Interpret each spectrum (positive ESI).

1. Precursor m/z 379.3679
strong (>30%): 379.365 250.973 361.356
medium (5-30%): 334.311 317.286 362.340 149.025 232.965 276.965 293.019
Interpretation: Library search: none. Formula: undetermined. Neutral losses: NH3 to 362.340, H2O to 361.356, C2H7N to 334.311. Retention 3.4 min.

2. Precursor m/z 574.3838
strong (>30%): 574.385 [precursor] 515.311 [C25H49NaO7P+ (loss of C3H9N)] 552.401
medium (5-30%): 184.073
weak (<5%): 534.393 [C28H57NO6P+ (loss of HNaO)] 369.336 [C23H45O3+] 104.107 [C5H14NO+] 146.981
Interpretation: C28H58NNaO7P+; most likely C28H58NO7P as [M+Na]+. No structure assigned. Class: Glycerophospholipids. Estimated probability 0.99. Retention 3.4 min.

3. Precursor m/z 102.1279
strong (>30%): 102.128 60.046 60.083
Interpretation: Ion formula probably C6H16N+. Retention 3.4 min.

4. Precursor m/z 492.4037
strong (>30%): 478.389 [C29H52NO4+ (loss of CH2)] 102.128 [C6H16N+] 492.406 [precursor]
medium (5-30%): 475.294 363.174 419.234 425.318 449.338 307.108 251.048
Interpretation: Ion formula probably C30H54NO4+. A better scan would help confirm this. Estimated probability 0.77. Retention 3.5 min.

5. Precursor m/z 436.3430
strong (>30%): 149.022 [C8H5O3+] 436.342 [precursor] 391.283 [C24H39O4+ (loss of C2H7N)]
medium (5-30%): 413.266 167.033 [C8H7O4+] 279.159 [C16H23O4+ (loss of C10H23N)] 429.242
weak (<5%): 71.086
Interpretation: C26H46NO4+; most likely C26H42O4 as [M+NH4]+. No structure assigned. Class: Benzene and substituted derivatives. A better scan would help confirm this. Estimated probability 0.88. Retention 3.6 min.

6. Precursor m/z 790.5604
strong (>30%): 790.560 [precursor]
medium (5-30%): 184.073 [C5H15NO4P+] 772.548 [C42H79NO9P+ (loss of H2O)] 702.517
weak (<5%): 690.467 [C36H69NO9P+ (loss of C6H12O)] 650.441 [C33H65NO9P+ (loss of C9H16O)] 754.542 616.174
Interpretation: Ion formula probably C42H81NO10P+. Class: Glycerophospholipids. Estimated probability 0.90. Retention 3.7 min.

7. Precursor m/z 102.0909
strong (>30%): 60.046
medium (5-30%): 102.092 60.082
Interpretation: Ion formula probably C5H12NO+. Some main peaks are unassigned, so the spectrum may be mixed. Retention 3.7 min.

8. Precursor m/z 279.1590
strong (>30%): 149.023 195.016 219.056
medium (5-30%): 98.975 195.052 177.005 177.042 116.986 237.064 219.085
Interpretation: C16H23O4+; most likely C16H22O4 as [M+H]+. No structure assigned. Some main peaks are unassigned, so the spectrum may be mixed. Retention 3.7 min.

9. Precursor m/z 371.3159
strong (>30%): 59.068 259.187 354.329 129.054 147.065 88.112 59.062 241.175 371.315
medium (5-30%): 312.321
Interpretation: Ion formula probably C22H43O4+. This spectrum alone may not be enough to confirm it. Retention 3.8 min.

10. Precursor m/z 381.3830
strong (>30%): 341.353 [C21H45N2O+ (loss of C3H4)] 381.383 [precursor]
medium (5-30%): 336.326 [C22H42NO+ (loss of C2H7N)]
Interpretation: Ion formula probably C24H49N2O+. Estimated probability 0.51. Retention 3.9 min.

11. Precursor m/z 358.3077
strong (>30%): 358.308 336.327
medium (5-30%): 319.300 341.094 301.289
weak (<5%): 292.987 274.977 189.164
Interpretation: Ion formula C22H41NNaO+; adduct and structure open. Another ion of the same compound would help confirm this. Retention 3.9 min.

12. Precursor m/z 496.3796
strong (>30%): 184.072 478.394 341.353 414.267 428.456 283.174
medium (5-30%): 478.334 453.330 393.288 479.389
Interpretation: Ion formula C25H55NO6P+; adduct and structure open. A better scan would help confirm this. Retention 4.0 min.

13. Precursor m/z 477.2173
strong (>30%): 435.168 [C19H33O7P2+ (loss of C3H6)] 229.002 [C5H11O6P2+] 477.217 [precursor] 449.339 183.041
medium (5-30%): 413.268 165.031 [C5H10O4P+] 379.110 417.157 [C19H31O6P2+ (loss of C3H8O)] 117.009
Interpretation: Ion formula probably C22H39O7P2+. Estimated probability 0.74. Retention 4.0 min.

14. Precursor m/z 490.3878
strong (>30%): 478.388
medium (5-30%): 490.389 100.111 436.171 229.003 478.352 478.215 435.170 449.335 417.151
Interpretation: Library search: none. Tentative formulas, best first: C30H52NO4+, score 0.11. Fragments with one fitting formula: 100.111 C6H14N+. Retention 4.0 min.

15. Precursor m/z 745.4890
strong (>30%): 219.175 [C15H23O+] 745.491 [precursor]
medium (5-30%): 728.462 [C44H62N3O6+ (loss of NH3)]
weak (<5%): 163.111
Interpretation: [M+NH4]+ of C44H61N3O6; best candidate, uncertain: CC(C)(C)c1cc(Cn2c(=O)n(Cc3cc(C(C)(C)C)c(O)c(C(C)(C)C)c3)c(=O)n(Cc3cc(C(C)(C)C)c(O)c(C(C)(C)C)c3)c2=O)ccc1O. Estimated probability 0.67. Retention 4.2 min.
Ranked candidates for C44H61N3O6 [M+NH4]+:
0.67 CC(C)(C)c1cc(Cn2c(=O)n(Cc3cc(C(C)(C)C)c(O)c(C(C)(C)C)c3)c(=O)n(Cc3cc(C(C)(C)C)c(O)c(C(C)(C)C)c3)c2=O)ccc1O
0.33 none of these

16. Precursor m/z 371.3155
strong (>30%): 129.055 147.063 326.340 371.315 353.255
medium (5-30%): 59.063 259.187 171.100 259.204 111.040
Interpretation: Ion formula C22H43O4+; adduct and structure open. A better scan would help confirm this. Some main peaks are unassigned, so the spectrum may be mixed. Retention 4.3 min.

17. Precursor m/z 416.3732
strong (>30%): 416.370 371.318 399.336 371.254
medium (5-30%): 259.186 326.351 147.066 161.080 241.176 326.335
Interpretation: Ion formula probably C24H50NO4+. A better scan would help confirm this. Retention 4.3 min.

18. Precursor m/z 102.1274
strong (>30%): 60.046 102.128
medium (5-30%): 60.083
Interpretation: Ion formula probably C6H16N+. Retention 4.4 min.

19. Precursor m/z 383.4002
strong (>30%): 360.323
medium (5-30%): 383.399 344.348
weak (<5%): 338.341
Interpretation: Ion formula probably C24H51N2O+. A better scan would help confirm this. Some main peaks are unassigned, so the spectrum may be mixed. Retention 4.5 min.

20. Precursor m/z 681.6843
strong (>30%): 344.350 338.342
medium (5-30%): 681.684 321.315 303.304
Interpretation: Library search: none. Tentative formulas, best first: C43H89N2O3+, score 0.57. Top candidate: [M+H]+ of C43H88N2O3. Under C43H89N2O3+: assigned ions: 344.350 C21H46NO2+, 338.342 C22H44NO+, 321.315 C22H41O+, 303.304 C22H39+. Retention 4.5 min.

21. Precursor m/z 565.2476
strong (>30%): 565.247 [precursor] 509.185 [C25H35O7P2+ (loss of C4H8)]
medium (5-30%): 453.121 [C21H27O7P2+ (loss of C8H16)] 223.051 279.114 [C15H20O3P+] 335.177
weak (<5%): 397.060 [C17H19O7P2+ (loss of C12H24)] 271.206 [C19H27O+] 241.062 215.142
Interpretation: Ion formula probably C29H43O7P2+. Estimated probability 0.58. Retention 4.8 min.

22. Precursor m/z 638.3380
strong (>30%): 621.310 [C33H51O7P2+ (loss of NH3)]
medium (5-30%): 509.186 [C25H35O7P2+ (loss of C8H19N)] 565.249 [C29H43O7P2+ (loss of C4H11N)] 638.338 [precursor] 453.124 [C21H27O7P2+ (loss of C12H27N)] 335.178
weak (<5%): 279.115 223.052 271.206
Interpretation: Ion formula probably C33H54NO7P2+. Estimated probability 0.59. Retention 4.9 min.
Ranked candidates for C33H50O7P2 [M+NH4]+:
0.39 CC(C)(C)c1ccc(OP2OCC3(CO2)COP(=O)(Oc2ccc(C(C)(C)C)cc2C(C)(C)C)OC3)c(C(C)(C)C)c1
0.61 none of these

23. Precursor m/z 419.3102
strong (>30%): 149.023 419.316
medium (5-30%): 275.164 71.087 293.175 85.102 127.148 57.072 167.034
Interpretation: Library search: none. Formula: undetermined. Fragments with one fitting formula: 127.148 C9H19+, 85.102 C6H13+. Retention 4.9 min.

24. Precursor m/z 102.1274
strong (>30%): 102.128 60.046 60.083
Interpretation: Ion formula probably C6H16N+. Retention 5.0 min.

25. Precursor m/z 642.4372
strong (>30%): 625.411 [C38H57O7+ (loss of NH3)] 642.437 [precursor]
medium (5-30%): 464.372 [C28H50NO4+ (loss of C10H10O3)] 505.347 625.322 385.300 419.317 [C26H43O4+] 105.070 [C8H9+]
weak (<5%): 436.350
Interpretation: Ion formula probably C38H60NO7+. Estimated probability 0.51. Retention 5.0 min.
Ranked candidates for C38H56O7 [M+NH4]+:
0.10 CCCCCCCCCCCCCCCC(=O)OCC(O)C1OC(c2ccc(C)cc2)OC2COC(c3ccc(C)cc3)OC21 (in silico)
0.90 none of these

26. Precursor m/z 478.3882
strong (>30%): 88.112 [C5H14N+] 478.388 [precursor] 413.265
medium (5-30%): 449.338
Interpretation: Ion formula probably C29H52NO4+. A better scan would help confirm this. Estimated probability 0.81. Retention 5.0 min.

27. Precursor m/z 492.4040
strong (>30%): 478.390 [C29H52NO4+ (loss of CH2)] 102.128 492.403 [precursor] 475.299
medium (5-30%): 413.265 363.173 419.234 449.337 251.045 307.108
Interpretation: Ion formula C30H54NO4+; adduct and structure open. A better scan would help confirm this. Estimated probability 0.93. Retention 5.0 min.

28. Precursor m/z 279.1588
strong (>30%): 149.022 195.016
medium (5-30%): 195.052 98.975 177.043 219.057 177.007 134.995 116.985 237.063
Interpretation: Ion formula C16H23O4+; adduct and structure open. Some main peaks are unassigned, so the spectrum may be mixed. Retention 5.1 min.

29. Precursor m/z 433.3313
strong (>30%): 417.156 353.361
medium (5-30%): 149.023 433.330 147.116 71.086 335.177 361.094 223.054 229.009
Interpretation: Ion formula C27H45O4+; adduct and structure open. A better scan would help confirm this. Some main peaks are unassigned, so the spectrum may be mixed. Retention 5.2 min.

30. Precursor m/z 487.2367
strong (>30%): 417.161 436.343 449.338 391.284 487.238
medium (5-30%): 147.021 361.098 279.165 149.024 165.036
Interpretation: Ion formula probably C24H41O6P2+. A better scan would help confirm this. Retention 5.2 min.

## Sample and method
Source: Mus musculus
Preparation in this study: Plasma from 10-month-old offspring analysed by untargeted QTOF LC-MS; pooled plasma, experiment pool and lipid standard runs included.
Sample: time: 10 months; material: plasma; treatment: maternal Mediterranean high-fat diet, no BPA
Data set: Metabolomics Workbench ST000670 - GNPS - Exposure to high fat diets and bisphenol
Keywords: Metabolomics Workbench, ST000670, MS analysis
